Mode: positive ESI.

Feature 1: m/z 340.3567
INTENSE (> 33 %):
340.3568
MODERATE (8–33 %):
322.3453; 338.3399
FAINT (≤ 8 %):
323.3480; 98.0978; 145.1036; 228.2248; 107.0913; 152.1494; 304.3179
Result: Composition C22H46NO+; not identified further. This scan alone may not settle the call. Elutes at 9.4 min.

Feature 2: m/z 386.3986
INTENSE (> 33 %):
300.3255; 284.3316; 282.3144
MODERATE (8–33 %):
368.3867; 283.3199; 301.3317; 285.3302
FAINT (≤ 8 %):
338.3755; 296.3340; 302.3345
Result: Ion formula probably C24H52NO2+. This ion alone may not settle the call. Elutes at 9.4 min.
Annotated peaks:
  300.3255: C19H42NO+ (loss of C5H10O)
  296.3340: C20H42N+ (loss of C4H10O2)
  284.3316: C19H42N+ (loss of C5H10O2)

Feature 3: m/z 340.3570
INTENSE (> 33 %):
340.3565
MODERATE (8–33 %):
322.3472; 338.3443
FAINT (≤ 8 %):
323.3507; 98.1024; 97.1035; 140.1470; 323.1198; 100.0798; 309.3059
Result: Likely formula C22H45NO ([M+H]+, ion C22H46NO+). Elutes at 9.4 min.

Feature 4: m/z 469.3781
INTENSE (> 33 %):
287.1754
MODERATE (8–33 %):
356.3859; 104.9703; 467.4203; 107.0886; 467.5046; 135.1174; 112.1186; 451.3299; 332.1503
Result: Low-mass fragments fit 135.1174 C10H15+. Elutes at 9.4 min.

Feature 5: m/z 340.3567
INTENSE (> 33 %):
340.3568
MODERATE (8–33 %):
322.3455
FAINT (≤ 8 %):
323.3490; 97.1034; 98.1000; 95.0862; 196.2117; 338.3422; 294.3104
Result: Composition C22H46NO+; not identified further. This scan alone may not settle the call. Elutes at 9.5 min.

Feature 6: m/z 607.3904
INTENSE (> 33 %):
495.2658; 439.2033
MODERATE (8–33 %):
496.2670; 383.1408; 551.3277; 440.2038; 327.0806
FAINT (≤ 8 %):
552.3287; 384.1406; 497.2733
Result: Likely formula C38H55O4P ([M+H]+, ion C38H56O4P+). Elutes at 9.5 min.
Annotated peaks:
  551.3277: C34H48O4P+ (loss of C4H8)
  495.2658: C30H40O4P+ (loss of C8H16)
  439.2033: C26H32O4P+ (loss of C12H24)
  383.1408: C22H24O4P+
Structure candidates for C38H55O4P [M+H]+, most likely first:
  CC(C)(C)c1ccc(OP(=O)(Oc2ccc(C(C)(C)C)cc2C(C)(C)C)Oc2ccc(C(C)(C)C)cc2C(C)(C)C)cc1 (in silico), p=0.20
  other, p=0.80

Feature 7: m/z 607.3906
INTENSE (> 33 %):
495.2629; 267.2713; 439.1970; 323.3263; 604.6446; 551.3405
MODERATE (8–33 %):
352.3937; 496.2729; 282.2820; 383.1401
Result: Ion formula probably C38H56O4P+. This scan alone may not settle the call. Elutes at 9.6 min.

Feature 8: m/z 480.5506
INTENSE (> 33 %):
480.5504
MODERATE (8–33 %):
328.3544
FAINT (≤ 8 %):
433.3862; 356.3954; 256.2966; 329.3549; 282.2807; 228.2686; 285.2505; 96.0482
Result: Ion formula probably C33H70N+. This scan alone may not settle the call. Elutes at 9.6 min.

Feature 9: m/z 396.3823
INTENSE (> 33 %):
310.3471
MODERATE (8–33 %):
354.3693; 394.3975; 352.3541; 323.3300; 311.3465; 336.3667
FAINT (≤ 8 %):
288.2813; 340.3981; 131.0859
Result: Ion formula probably C25H50NO2+. Elutes at 9.6 min.
Annotated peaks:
  323.3300: C22H43O+ (loss of C3H7NO)
  310.3471: C21H44N+ (loss of C4H6O2)
  131.0859: C10H11+

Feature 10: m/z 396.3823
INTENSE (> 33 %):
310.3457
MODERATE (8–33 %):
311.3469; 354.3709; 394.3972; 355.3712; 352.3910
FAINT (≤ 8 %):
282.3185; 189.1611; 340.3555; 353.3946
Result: Ion formula probably C25H50NO2+. This scan alone may not settle the call. Elutes at 9.6 min.

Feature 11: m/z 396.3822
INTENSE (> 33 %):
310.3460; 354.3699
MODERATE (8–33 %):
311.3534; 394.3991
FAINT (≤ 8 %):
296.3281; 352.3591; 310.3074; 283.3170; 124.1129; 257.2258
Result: Ion formula probably C25H50NO2+. This scan alone may not settle the call. Elutes at 9.6 min.
Annotated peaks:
  352.3591: C23H46NO+ (loss of C2H4O)
  310.3460: C21H44N+ (loss of C4H6O2)
  124.1129: C8H14N+

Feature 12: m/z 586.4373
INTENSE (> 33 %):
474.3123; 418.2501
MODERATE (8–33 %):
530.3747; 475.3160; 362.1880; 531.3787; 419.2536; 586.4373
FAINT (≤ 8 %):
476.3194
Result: Likely formula C36H60NO3P ([M+H]+, ion C36H61NO3P+). Elutes at 9.7 min.
Annotated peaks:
  586.4373: precursor
  530.3747: C32H53NO3P+ (loss of C4H8)
  474.3123: C28H45NO3P+ (loss of C8H16)
  418.2501: C24H37NO3P+ (loss of C12H24)
  362.1880: C20H29NO3P+
Structure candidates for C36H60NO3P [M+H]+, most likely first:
  CCCCN(CCCC)P(=O)(Oc1ccc(C(C)(C)C)cc1C(C)(C)C)Oc1ccc(C(C)(C)C)cc1C(C)(C)C (in silico), p=0.11
  CC(C)(C)c1cc(C(C)(C)C)c(OP(N)(=O)Oc2c(C(C)(C)C)cc(C(C)(C)C)cc2C(C)(C)C)c(C(C)(C)C)c1 (in silico), p=0.03
  other, p=0.86

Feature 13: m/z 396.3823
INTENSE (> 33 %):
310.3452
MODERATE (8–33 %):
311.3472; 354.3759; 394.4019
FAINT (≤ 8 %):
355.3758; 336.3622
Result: Ion formula probably C25H50NO2+. This scan alone may not settle the call. Elutes at 9.7 min.

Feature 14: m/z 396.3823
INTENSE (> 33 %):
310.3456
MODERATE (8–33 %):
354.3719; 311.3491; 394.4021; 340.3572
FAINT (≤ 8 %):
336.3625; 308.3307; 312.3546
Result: Ion formula probably C25H50NO2+. This scan alone may not settle the call. Elutes at 9.7 min.

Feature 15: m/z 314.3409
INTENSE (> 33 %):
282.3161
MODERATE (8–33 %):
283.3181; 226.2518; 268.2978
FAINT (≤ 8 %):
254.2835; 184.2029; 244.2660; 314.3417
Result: Ion formula probably C20H44NO+. This scan alone may not settle the call. Elutes at 9.7 min.
Annotated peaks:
  314.3417: precursor
  282.3161: C19H40N+ (loss of CH4O)
  254.2835: C17H36N+ (loss of C3H8O)
  244.2660: C15H34NO+ (loss of C5H10)

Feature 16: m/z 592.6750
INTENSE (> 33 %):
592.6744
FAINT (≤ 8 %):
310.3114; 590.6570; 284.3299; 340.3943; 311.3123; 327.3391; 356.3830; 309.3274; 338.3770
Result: Ion formula probably C41H86N+. Elutes at 9.8 min.

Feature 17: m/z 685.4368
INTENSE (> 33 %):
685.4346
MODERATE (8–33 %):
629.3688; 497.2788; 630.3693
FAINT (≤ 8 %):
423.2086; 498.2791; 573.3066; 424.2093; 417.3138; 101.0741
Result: Ion formula probably C42H63NaO4P+. This ion alone may not settle the call. Elutes at 9.8 min.

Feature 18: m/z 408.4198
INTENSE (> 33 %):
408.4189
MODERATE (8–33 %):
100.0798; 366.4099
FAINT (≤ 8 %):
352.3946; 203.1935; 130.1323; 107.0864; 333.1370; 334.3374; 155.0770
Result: Ion formula probably C27H54NO+. This scan alone may not settle the call. Elutes at 9.8 min.

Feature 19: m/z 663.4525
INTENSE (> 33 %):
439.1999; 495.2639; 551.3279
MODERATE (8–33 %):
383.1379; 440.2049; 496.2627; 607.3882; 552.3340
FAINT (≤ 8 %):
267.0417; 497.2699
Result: Composition C42H64O4P+; not identified further. This scan alone may not settle the call. Elutes at 9.8 min.

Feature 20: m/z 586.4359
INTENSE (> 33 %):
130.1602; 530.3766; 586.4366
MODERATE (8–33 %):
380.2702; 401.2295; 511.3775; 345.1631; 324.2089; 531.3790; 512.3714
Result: Mass differences fit C4H8 to 530.3766. Low-mass fragments fit 130.1602 C8H20N+. Elutes at 9.9 min.

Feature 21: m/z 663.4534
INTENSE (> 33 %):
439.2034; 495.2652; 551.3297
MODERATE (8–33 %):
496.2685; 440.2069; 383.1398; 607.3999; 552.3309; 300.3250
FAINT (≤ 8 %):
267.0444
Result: [M+H]+ of C42H63O4P, probably Tris(2,4-di-tert-butylphenyl)phosphate, CC(C)(C)c1ccc(OP(=O)(Oc2ccc(C(C)(C)C)cc2C(C)(C)C)Oc2ccc(C(C)(C)C)cc2C(C)(C)C)c(C(C)(C)C)c1. Class: Organic phosphoric acids and derivatives. Elutes at 9.9 min.
Annotated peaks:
  551.3297: C34H48O4P+ (loss of C8H16)
  495.2652: C30H40O4P+ (loss of C12H24)
  439.2034: C26H32O4P+
  383.1398: C22H24O4P+
Structure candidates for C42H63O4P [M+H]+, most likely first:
  Tris(2,4-di-tert-butylphenyl)phosphate, CC(C)(C)c1ccc(OP(=O)(Oc2ccc(C(C)(C)C)cc2C(C)(C)C)Oc2ccc(C(C)(C)C)cc2C(C)(C)C)c(C(C)(C)C)c1, p=0.82
  other, p=0.18

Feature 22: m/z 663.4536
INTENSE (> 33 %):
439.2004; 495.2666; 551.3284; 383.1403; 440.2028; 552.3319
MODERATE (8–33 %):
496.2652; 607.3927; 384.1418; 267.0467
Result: [M+H]+ of C42H63O4P, probably Tris(2,4-di-tert-butylphenyl)phosphate, CC(C)(C)c1ccc(OP(=O)(Oc2ccc(C(C)(C)C)cc2C(C)(C)C)Oc2ccc(C(C)(C)C)cc2C(C)(C)C)c(C(C)(C)C)c1. Elutes at 9.9 min.

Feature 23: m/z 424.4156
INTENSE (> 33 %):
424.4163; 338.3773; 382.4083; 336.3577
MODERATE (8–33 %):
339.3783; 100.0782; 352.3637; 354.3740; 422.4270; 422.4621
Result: Ion formula probably C27H54NO2+. Elutes at 9.9 min.

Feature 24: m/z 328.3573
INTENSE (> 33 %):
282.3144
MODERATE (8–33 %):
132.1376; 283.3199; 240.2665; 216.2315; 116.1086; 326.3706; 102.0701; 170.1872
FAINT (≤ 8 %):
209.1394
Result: Composition C21H46NO+; not identified further. This scan alone may not settle the call. Elutes at 10.0 min.

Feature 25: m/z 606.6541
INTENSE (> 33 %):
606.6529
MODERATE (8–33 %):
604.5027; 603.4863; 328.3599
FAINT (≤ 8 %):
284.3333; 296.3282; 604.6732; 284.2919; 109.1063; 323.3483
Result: Reads as siloxane background ion. This scan alone may not settle the call. Elutes at 10.1 min.

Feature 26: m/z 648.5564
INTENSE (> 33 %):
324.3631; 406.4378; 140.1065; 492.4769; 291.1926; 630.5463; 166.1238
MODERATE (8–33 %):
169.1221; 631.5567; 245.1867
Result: Ion formula probably C40H74NO5+. This scan alone may not settle the call. Elutes at 10.1 min.
Annotated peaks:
  631.5567: C40H73NO4+•
  630.5463: C40H72NO4+ (loss of H2O)
  492.4769: C32H62NO2+ (loss of C8H12O3)
  324.3631: C22H46N+
  169.1221: C10H17O2+
  166.1238: C10H16NO+
  140.1065: C8H14NO+

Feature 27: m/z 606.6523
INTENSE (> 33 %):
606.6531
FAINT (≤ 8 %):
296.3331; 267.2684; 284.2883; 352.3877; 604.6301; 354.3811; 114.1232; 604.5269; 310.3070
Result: Reads as siloxane background ion. This scan alone may not settle the call. Elutes at 10.1 min.

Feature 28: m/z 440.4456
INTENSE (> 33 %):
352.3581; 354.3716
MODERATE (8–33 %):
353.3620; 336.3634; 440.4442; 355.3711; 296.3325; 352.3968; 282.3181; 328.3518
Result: Ion formula probably C28H58NO2+. This scan alone may not settle the call. Elutes at 10.1 min.
Annotated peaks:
  440.4442: precursor
  352.3968: C24H50N+ (loss of C4H8O2)
  352.3581: C23H46NO+ (loss of C5H12O)
  336.3634: C23H46N+ (loss of C5H12O2)
  296.3325: C20H42N+ (loss of C8H16O2)
  282.3181: C19H40N+ (loss of C9H18O2)

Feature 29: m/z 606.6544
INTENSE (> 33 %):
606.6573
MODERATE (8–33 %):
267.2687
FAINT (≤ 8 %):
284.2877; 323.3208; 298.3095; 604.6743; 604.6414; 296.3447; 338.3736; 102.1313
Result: Reads as siloxane background ion. This scan alone may not settle the call. Elutes at 10.1 min.

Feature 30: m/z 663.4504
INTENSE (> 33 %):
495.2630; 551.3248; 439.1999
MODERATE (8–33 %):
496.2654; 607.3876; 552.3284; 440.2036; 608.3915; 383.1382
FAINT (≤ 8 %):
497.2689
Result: Composition C42H64O4P+; not identified further. This scan alone may not settle the call. Elutes at 10.2 min.

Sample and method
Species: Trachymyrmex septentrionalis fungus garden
Acquired on: maXis
Run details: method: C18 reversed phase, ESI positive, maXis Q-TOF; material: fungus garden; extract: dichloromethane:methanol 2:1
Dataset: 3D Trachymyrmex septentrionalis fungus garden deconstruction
